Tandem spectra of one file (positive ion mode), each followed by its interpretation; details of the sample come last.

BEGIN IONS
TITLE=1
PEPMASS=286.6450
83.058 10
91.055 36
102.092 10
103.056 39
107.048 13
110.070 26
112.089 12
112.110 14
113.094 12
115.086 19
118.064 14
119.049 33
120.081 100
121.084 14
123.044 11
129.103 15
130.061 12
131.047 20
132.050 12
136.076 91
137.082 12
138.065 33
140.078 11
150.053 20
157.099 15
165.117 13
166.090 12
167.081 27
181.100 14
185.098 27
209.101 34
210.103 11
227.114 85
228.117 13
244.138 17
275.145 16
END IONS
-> No formula scored well. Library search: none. RT 246 s.

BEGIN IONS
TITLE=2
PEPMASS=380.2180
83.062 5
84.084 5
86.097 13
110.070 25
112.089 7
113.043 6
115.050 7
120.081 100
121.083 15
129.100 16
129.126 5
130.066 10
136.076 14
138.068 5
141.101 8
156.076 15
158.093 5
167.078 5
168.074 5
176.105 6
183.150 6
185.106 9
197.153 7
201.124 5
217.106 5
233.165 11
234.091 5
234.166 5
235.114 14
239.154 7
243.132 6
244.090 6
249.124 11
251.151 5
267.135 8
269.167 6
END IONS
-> Fragments with one fitting formula: 130.066 C9H8N+, 115.050 C4H7N2O2+, 86.097 C5H12N+, 83.062 C4H7N2+. No formula scored well. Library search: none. RT 247 s.

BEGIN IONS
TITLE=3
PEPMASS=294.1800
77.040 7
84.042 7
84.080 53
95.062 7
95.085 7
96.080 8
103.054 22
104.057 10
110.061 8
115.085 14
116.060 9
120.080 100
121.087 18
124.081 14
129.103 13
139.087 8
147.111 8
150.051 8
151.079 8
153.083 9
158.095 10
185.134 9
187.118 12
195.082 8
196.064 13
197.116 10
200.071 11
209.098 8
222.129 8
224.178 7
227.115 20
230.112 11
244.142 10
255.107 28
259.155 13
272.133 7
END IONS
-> Fragments with one fitting formula: 115.085 C5H11N2O+, 110.061 C6H8NO+, 103.054 C8H7+, 95.085 C7H11+, 84.080 C5H10N+. Possible markers: 84.080 (lysine or pipecolate immonium). No formula scored well. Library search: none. RT 250 s.

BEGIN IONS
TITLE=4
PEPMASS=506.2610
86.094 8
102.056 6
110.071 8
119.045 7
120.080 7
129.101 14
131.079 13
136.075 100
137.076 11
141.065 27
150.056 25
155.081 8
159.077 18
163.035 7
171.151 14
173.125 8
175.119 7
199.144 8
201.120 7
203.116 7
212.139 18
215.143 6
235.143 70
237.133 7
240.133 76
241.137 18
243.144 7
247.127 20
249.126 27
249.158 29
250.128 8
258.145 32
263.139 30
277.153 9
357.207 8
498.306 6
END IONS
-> Fragments with one fitting formula: 171.151 C9H19N2O+, 102.056 C4H8NO2+. No formula scored well. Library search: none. RT 251 s.

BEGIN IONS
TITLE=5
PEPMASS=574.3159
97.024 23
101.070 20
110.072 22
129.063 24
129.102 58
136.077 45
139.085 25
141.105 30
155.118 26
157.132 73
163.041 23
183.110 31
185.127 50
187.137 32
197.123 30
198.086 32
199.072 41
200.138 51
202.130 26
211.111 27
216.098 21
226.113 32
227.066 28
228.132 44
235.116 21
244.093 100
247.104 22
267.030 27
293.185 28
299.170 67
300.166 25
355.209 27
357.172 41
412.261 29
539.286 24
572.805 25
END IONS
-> Losses from the precursor: C6H10O5 to 412.261. Fragments with one fitting formula: 101.070 C4H9N2O+. No formula scored well. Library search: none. RT 251 s.

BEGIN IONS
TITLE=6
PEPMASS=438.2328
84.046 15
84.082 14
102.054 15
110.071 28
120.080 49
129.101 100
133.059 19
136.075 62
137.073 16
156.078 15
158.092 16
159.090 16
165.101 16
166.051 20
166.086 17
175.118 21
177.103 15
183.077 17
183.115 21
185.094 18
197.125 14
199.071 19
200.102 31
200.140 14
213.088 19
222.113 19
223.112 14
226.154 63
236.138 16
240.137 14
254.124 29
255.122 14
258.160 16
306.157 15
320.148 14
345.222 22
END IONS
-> Fragments with one fitting formula: 102.054 C4H8NO2+, 84.046 C4H6NO+. Possible markers: 84.046 (glutamate or glutamine fragment). No formula scored well. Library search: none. RT 252 s.

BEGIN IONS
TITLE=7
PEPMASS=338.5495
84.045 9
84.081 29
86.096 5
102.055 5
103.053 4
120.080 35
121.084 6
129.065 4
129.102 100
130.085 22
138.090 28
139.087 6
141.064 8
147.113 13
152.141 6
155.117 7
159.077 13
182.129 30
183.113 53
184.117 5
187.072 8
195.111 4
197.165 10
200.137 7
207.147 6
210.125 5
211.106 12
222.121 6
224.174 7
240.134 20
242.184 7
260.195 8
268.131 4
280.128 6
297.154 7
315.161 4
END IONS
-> Fragments with one fitting formula: 86.096 C5H12N+, 84.081 C5H10N+, 84.045 C4H6NO+. Possible markers: 84.081 (lysine or pipecolate immonium). No formula scored well. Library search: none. RT 253 s.

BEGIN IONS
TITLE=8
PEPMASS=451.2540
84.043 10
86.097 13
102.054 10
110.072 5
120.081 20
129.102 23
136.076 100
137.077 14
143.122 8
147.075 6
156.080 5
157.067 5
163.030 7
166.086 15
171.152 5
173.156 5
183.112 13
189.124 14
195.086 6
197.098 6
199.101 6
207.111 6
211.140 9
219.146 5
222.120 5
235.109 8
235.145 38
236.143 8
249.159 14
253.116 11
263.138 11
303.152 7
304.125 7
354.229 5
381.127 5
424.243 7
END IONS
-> Likely formula C22H34N4O6 ([M+H]+, ion C22H35N4O6+). Class: Polypeptides. A better scan would help confirm this. RT 254 s.
Peaks:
86.097 C5H12N+
110.072 C5H8N3+
136.076 C8H10NO+
156.080 C11H10N+
166.086 C9H12NO2+
183.112 C9H15N2O2+
189.124 C8H17N2O3+
195.086 C7H15O6+
207.111 C11H15N2O2+
211.140 C6H19N4O4+
219.146 C8H19N4O3+
235.109 C12H15N2O3+
235.145 C13H19N2O2+
236.143 C17H18N+
249.159 C14H21N2O2+
263.138 C14H19N2O3+
303.152 C20H19N2O+
354.229 C19H32NO5+ (loss of C3H3N3O)
424.243 C21H34N3O6+ (loss of HCN)
Structure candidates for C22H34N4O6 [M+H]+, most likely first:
CC(C)C(NC(=O)C(N)Cc1ccccc1)C(=O)NC(C(=O)NC(CO)C(=O)O)C(C)C (in silico) (0.13)
something else (0.87)

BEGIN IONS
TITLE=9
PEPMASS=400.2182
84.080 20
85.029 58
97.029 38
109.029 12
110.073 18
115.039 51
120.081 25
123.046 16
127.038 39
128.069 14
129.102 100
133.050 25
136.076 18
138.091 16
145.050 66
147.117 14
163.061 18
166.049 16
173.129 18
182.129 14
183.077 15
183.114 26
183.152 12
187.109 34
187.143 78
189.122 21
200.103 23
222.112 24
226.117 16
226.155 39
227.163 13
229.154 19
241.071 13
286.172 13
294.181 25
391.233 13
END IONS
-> Fragments with one fitting formula: 147.117 C11H15+, 115.039 C5H7O3+, 85.029 C4H5O2+, 84.080 C5H10N+. Possible markers: 84.080 (lysine or pipecolate immonium). No formula scored well. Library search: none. RT 257 s.

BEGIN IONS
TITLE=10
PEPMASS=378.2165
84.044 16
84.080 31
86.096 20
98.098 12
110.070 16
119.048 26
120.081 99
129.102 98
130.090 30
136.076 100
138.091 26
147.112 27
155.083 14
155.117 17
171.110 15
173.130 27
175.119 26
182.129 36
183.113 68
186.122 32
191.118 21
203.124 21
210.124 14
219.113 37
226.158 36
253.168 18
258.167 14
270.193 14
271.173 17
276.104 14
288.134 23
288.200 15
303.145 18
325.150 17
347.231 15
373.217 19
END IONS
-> Fragments with one fitting formula: 147.112 C6H15N2O2+, 86.096 C5H12N+, 84.080 C5H10N+, 84.044 C4H6NO+. Possible markers: 86.096 (leucine or isoleucine immonium), 84.080 (lysine or pipecolate immonium), 84.044 (glutamate or glutamine fragment). No formula scored well. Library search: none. RT 257 s.

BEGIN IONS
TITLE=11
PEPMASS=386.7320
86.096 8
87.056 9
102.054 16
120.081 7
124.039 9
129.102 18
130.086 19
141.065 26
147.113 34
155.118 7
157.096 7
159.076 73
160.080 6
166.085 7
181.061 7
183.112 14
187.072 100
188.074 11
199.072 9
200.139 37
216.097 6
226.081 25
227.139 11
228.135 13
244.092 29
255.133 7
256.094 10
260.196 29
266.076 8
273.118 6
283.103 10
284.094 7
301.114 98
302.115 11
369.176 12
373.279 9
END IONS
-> Fragments with one fitting formula: 102.054 C4H8NO2+, 87.056 C3H7N2O+, 86.096 C5H12N+. No formula scored well. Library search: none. RT 258 s.

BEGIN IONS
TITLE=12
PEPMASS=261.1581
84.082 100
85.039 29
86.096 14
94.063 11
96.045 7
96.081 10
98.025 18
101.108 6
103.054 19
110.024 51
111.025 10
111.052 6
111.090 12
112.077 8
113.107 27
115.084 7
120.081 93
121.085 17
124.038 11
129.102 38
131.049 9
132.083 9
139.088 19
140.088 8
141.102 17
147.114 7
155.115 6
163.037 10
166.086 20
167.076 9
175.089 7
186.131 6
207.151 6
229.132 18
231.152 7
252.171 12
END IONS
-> Losses from the precursor: CH4O to 229.132. Fragments with one fitting formula: 139.088 C7H11N2O+, 113.107 C6H13N2+, 112.077 C6H10NO+, 110.024 C5H4NO2+, 103.054 C8H7+, 101.108 C5H13N2+, 98.025 C4H4NO2+, 86.096 C5H12N+, 85.039 C3H5N2O+, 84.082 C5H10N+. Possible markers: 84.082 (lysine or pipecolate immonium). Formula candidates: C15H21N2O2+ (score 0.11, explains 82%). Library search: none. RT 258 s.

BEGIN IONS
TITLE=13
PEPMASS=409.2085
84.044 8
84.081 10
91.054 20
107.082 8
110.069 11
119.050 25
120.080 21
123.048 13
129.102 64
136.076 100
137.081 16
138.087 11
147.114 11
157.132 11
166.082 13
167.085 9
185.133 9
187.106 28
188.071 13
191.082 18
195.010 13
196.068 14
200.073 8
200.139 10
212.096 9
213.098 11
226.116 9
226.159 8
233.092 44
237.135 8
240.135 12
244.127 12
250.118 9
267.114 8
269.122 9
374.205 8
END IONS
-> Fragments with one fitting formula: 84.081 C5H10N+, 84.044 C4H6NO+. Formula candidates: C19H29N4O6+ (score 0.09, explains 88%). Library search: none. RT 259 s.

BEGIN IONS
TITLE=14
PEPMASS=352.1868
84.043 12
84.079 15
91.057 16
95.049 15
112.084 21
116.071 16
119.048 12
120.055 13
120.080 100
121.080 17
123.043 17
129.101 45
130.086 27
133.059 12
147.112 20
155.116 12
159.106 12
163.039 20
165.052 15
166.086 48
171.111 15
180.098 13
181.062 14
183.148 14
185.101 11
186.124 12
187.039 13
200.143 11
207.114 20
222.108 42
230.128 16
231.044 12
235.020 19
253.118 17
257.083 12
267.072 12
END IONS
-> Best ion formula, uncertain: C17H26N3O5+. A better scan would help confirm this. RT 259 s.
Peaks:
84.043 C4H6NO+
95.049 C6H7O+
116.071 C5H10NO2+
120.055 C6H6N3+
130.086 C6H12NO2+
133.059 C4H9N2O3+
147.112 C6H15N2O2+
163.039 C9H7O3+
166.086 C9H12NO2+
180.098 C5H14N3O4+
181.062 C8H9N2O3+
183.148 C10H19N2O+
186.124 C8H16N3O2+
187.039 C11H7O3+
200.143 C14H18N+
207.114 C11H15N2O2+
222.108 C7H16N3O5+
230.128 C13H16N3O+
253.118 C12H17N2O4+ (loss of C5H9NO)

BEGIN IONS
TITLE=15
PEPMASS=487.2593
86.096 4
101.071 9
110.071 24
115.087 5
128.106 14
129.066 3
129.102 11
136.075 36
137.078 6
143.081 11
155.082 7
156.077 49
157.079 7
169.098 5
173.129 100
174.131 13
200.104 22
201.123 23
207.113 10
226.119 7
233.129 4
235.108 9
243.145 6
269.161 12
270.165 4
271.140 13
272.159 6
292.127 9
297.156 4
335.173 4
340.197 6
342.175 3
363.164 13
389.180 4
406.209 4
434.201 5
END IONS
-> Fragments with one fitting formula: 115.087 C5H11N2O+, 101.071 C4H9N2O+. No formula scored well. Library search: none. RT 260 s.

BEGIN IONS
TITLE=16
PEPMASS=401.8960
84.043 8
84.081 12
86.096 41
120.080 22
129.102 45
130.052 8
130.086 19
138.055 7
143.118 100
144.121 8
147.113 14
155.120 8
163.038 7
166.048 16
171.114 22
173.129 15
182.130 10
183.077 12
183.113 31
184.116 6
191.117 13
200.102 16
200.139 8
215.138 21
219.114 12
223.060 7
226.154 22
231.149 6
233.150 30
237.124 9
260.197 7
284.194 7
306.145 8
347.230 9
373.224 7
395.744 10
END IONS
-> Fragments with one fitting formula: 86.096 C5H12N+, 84.081 C5H10N+. Possible markers: 86.096 (leucine or isoleucine immonium). No formula scored well. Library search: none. RT 260 s.

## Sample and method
Species: Solanum tuberosum
Mass spectrometer: maXis Impact
Sample metadata: method: C18 reversed-phase, positive polarity, maXis Impact; treatment: Baked; flesh color: White; material: potato tuber; strain: Atlantic
Project: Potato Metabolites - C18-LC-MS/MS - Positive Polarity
